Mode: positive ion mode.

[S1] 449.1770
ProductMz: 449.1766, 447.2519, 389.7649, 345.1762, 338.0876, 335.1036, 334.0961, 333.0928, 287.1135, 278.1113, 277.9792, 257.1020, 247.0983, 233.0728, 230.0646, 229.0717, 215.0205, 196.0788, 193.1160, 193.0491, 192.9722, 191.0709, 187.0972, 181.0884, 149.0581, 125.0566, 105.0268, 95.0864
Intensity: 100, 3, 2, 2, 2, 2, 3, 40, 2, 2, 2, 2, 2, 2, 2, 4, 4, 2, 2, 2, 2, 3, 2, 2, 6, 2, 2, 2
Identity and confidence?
Tentative composition C21H30NaO9+. A better scan would help confirm this. (p = 0.82). Observed at 319 s.

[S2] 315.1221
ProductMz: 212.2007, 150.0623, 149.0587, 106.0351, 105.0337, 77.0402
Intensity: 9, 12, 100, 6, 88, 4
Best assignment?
Tentatively Diethylene glycol dibenzoate, O=C(OCCOCCOC(=O)c1ccccc1)c1ccccc1 (C18H18O5, [M+H]+). Class: Benzene and substituted derivatives. A better scan would help confirm this. (p = 0.68). Observed at 288 s.
Ranked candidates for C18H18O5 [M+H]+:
  Diethylene glycol dibenzoate, O=C(OCCOCCOC(=O)c1ccccc1)c1ccccc1 68%
  other 32%

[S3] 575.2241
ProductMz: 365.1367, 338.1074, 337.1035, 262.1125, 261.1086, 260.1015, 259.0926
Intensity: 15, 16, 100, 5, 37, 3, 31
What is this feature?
Tentative composition C31H36NaO9+. (p = 0.60). Observed at 307 s.

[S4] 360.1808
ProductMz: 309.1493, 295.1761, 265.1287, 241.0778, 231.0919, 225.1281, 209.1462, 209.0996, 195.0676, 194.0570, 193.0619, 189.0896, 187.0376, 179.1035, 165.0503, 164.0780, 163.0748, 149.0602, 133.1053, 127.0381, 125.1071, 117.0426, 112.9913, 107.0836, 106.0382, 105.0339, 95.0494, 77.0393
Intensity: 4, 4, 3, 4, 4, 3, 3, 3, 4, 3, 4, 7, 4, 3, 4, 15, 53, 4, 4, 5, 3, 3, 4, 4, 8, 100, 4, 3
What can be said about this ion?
Composition C20H26NO5+; not identified further. A better scan would help confirm this. (p = 0.93). Observed at 302 s.

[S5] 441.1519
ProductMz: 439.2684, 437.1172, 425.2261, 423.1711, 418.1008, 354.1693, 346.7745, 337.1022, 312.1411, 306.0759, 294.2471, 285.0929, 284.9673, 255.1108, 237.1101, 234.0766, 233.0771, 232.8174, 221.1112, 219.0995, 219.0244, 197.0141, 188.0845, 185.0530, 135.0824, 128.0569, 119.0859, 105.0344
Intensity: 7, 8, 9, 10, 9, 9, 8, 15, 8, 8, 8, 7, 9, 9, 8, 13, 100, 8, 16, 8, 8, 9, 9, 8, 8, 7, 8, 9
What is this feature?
Tentative composition C22H26NaO8+. A better scan would help confirm this. (p = 0.80). Observed at 266 s.

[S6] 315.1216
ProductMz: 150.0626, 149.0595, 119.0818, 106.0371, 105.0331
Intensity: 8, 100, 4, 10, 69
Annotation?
Tentatively Diethylene glycol dibenzoate, O=C(OCCOCCOC(=O)c1ccccc1)c1ccccc1 (C18H18O5, [M+H]+). Class: Benzene and substituted derivatives. A better scan would help confirm this. (p = 0.68). Observed at 324 s.
Ranked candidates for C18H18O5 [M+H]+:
  Diethylene glycol dibenzoate, O=C(OCCOCCOC(=O)c1ccccc1)c1ccccc1 68%
  other 32%

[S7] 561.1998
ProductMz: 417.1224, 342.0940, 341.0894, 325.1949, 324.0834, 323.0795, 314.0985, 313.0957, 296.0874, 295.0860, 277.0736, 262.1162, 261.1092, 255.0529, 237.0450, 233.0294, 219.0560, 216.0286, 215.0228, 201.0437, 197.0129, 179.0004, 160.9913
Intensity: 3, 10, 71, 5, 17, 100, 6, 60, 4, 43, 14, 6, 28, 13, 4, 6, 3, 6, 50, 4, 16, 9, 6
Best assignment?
Likely formula C29H28F4N2O5 ([M+H]+, ion C29H29F4N2O5+). A better scan would help confirm this. (p = 0.73). Observed at 294 s.
Ranked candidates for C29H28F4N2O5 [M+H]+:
  COCCCOC(=O)Cc1ccc(C)cc1OCc1cc(-c2ccnc(CN)c2F)c2occ(C(F)(F)F)c2c1 21%
  other 79%

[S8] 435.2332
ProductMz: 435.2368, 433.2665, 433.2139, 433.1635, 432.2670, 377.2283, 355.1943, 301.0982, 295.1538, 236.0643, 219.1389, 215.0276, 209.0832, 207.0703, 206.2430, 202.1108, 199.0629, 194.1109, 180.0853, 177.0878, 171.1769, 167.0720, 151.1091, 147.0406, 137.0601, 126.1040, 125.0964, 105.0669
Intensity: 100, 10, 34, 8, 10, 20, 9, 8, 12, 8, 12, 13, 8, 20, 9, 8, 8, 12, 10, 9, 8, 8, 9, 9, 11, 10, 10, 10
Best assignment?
Low-mass fragments fit 137.0601 C8H9O2+, 125.0964 C8H13O+. Formula: undetermined. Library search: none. Observed at 271 s.

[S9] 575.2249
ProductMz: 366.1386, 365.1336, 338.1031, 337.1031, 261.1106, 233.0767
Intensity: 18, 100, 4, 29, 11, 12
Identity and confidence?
Likely formula C31H36O9 ([M+Na]+, ion C31H36NaO9+). A better scan would help confirm this. (p = 0.71). Observed at 268 s.

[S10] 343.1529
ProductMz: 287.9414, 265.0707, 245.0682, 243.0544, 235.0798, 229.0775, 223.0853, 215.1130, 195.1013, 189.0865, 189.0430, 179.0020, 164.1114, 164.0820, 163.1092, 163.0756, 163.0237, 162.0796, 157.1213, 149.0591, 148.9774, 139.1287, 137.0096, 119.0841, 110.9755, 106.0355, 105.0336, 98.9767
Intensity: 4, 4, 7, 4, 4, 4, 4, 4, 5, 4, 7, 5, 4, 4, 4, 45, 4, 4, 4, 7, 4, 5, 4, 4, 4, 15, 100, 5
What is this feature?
[M+H]+ of C20H22O5; probably Di(propylene glycol) dibenzoate, CC(COCC(C)OC(=O)c1ccccc1)OC(=O)c1ccccc1 or a near isomer. Class: Benzene and substituted derivatives. (p = 0.75). Observed at 318 s.
Ranked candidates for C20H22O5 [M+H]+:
  Di(propylene glycol) dibenzoate, CC(COCC(C)OC(=O)c1ccccc1)OC(=O)c1ccccc1 43%
  3-(2-benzoyloxypropoxy)propyl benzoate, CC(COCCCOC(=O)c1ccccc1)OC(=O)c1ccccc1 11%
  2-(2-benzoyloxypropoxy)propyl benzoate, CC(COC(=O)c1ccccc1)OCC(C)OC(=O)c1ccccc1 11%
  other 35%

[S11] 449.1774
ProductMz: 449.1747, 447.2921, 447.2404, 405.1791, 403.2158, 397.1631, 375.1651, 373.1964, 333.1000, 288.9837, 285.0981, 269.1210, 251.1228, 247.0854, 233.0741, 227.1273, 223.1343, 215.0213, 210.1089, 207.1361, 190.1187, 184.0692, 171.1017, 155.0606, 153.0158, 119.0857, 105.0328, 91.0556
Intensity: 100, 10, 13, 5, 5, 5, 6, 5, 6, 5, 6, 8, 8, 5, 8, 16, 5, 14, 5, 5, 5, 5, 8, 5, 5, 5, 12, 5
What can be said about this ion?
Tentative composition C21H30NaO9+. A better scan would help confirm this. Observed at 316 s.

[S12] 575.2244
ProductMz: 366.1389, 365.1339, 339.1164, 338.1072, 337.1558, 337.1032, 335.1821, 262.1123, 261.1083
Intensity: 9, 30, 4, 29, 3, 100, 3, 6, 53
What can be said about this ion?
Likely formula C31H36O9 ([M+Na]+, ion C31H36NaO9+). (p = 0.77). Observed at 316 s.

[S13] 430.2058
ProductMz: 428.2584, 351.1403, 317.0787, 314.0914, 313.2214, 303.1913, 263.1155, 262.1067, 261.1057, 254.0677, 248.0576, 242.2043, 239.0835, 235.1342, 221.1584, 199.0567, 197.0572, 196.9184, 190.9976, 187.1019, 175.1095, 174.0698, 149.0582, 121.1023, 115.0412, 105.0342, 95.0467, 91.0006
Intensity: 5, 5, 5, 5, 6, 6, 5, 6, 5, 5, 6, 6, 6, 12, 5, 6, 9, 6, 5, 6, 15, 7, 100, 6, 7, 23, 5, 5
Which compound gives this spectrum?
Tentative composition C20H32NO9+. A better scan would help confirm this. Observed at 304 s.

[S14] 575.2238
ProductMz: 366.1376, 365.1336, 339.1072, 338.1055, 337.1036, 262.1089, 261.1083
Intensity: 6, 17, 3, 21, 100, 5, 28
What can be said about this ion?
Tentative composition C31H36NaO9+. (p = 0.60). Observed at 284 s.

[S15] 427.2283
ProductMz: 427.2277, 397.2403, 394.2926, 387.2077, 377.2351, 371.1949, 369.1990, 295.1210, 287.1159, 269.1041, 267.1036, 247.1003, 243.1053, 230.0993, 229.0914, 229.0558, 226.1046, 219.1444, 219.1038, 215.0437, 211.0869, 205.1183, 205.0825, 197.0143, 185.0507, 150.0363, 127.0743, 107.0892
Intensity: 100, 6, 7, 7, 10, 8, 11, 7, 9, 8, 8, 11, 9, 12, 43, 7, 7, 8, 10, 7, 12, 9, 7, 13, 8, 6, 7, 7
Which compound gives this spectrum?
Tentative composition C20H36NaO8+. Another ion of the same compound would help confirm this. Observed at 300 s.

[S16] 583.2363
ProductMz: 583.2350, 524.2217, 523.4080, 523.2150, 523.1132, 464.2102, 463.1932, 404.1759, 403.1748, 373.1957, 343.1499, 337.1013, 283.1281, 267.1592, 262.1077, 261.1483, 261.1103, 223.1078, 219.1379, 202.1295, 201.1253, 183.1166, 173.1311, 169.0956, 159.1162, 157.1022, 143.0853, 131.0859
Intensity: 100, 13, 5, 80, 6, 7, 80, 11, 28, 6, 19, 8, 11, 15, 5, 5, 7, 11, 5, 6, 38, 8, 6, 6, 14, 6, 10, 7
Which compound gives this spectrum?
Neutral losses: C2H4O2 to 523.2150, C6H12O6 to 403.1748. Likely formula C26H40O13 ([M+Na]+, ion C26H40NaO13+). (p = 0.71). Observed at 317 s.

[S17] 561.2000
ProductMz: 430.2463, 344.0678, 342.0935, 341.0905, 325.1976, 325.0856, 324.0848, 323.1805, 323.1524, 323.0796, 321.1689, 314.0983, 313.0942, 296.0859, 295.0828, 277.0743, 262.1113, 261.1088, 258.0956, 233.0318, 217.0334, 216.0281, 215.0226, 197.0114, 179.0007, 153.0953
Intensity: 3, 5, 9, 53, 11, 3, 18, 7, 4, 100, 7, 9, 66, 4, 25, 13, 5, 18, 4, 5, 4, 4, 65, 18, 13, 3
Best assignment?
Likely formula C29H28F4N2O5 ([M+H]+, ion C29H29F4N2O5+). A better scan would help confirm this. (p = 0.75). Observed at 289 s.
Ranked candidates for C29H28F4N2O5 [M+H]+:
  COCCCOC(=O)Cc1ccc(C)cc1OCc1cc(-c2ccnc(CN)c2F)c2occ(C(F)(F)F)c2c1 21%
  other 79%

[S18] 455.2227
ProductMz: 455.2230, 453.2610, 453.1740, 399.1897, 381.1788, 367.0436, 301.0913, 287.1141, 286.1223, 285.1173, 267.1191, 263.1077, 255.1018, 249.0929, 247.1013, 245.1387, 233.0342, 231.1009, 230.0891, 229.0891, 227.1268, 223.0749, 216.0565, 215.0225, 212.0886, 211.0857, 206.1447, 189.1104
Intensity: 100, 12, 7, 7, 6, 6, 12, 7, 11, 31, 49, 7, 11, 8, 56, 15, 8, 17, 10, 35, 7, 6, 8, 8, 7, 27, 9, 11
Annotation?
Tentative composition C21H36NaO9+. Another ion of the same compound would help confirm this. Observed at 307 s.

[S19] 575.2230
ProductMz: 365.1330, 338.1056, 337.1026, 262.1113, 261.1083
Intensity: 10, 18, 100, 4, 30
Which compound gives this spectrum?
Tentative composition C31H36NaO9+. (p = 0.60). Observed at 283 s.

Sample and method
Organism: Homo sapiens
Acquired on: maXis
Study design: Swab samples from pediatric cystic fibrosis patients were profiled by LC-MS/MS for metabolomics.
Clinical group: pediatric cystic fibrosis
Method: maXis LC-MS/MS
Title: Pediatric CF samples
